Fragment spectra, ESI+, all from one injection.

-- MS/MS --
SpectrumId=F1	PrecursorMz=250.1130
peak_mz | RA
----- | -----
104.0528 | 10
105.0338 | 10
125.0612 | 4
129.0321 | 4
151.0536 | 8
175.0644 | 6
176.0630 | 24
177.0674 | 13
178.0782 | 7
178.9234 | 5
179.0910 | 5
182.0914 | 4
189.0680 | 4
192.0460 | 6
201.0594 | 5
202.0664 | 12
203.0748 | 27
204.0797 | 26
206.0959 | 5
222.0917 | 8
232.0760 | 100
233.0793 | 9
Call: Reads as calcium adduct ion (CaC12H20NO2+). Estimated probability 0.71. tR 7.3 min.

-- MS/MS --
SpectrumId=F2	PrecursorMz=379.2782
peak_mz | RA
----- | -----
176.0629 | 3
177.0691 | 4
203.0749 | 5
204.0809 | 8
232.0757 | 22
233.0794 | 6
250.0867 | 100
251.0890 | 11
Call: Tentative composition C21H40NaO4+. Another ion of the same compound would help confirm this. Much of the strong signal is not assigned to this ion. tR 7.3 min.

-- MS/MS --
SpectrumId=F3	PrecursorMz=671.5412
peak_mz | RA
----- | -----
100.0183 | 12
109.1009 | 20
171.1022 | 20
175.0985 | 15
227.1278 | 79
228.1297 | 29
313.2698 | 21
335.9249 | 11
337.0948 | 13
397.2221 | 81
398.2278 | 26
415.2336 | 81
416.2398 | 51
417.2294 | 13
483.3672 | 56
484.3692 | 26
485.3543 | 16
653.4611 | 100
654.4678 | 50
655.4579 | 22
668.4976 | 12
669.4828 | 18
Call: Tentative composition C39H75O8+. Another ion of the same compound would help confirm this. Much of the strong signal is not assigned to this ion. tR 8.3 min.

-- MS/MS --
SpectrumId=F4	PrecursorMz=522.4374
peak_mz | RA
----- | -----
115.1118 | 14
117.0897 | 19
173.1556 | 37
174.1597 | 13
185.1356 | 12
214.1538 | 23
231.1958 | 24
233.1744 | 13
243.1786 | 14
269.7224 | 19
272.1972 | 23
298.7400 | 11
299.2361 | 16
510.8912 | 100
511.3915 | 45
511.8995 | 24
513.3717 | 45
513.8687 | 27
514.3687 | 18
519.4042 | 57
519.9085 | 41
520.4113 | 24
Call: Tentative composition C28H60NO7+. This scan alone may not settle the call. Much of the strong signal is not assigned to this ion. tR 8.3 min.

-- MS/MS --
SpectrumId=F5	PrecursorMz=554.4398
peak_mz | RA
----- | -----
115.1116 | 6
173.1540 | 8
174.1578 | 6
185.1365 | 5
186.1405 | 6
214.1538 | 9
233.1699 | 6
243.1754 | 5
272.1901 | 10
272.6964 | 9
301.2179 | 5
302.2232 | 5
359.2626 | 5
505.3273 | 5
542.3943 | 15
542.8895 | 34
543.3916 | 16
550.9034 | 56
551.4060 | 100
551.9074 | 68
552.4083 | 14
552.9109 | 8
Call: Tentative composition C32H60NO6+. Another ion of the same compound would help confirm this. tR 8.5 min.

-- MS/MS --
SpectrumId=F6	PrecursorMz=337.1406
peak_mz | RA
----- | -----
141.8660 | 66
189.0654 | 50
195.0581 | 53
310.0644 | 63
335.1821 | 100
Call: Tentative composition C19H22NaO4+. Another ion of the same compound would help confirm this. tR 8.7 min.

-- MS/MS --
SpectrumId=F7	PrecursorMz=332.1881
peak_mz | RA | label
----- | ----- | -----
105.0325 | 19 | C7H5O+
149.0599 | 100 | C9H9O2+
150.0634 | 15 | 
151.0708 | 5 | 
209.1456 | 4 | 
295.1930 | 3 | 
313.1878 | 3 | 
Call: Tentative composition C19H26NO4+. This scan alone may not settle the call. Estimated probability 0.68. tR 8.8 min.

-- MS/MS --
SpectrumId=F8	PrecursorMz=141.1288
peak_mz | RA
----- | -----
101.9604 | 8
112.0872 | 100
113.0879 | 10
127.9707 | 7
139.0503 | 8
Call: Tentative composition C9H17O+. Estimated probability 0.64. tR 9.8 min.
Chance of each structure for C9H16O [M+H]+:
3-nonen-2-one, CCCCCC=CC(C)=O, p=0.10
something else, p=0.90

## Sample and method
Organism or sample type: Homo sapiens
Instrument: maXis
Study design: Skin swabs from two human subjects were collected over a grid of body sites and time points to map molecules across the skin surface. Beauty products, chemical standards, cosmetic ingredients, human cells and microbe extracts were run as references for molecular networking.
Run details: material: skin swab
Study: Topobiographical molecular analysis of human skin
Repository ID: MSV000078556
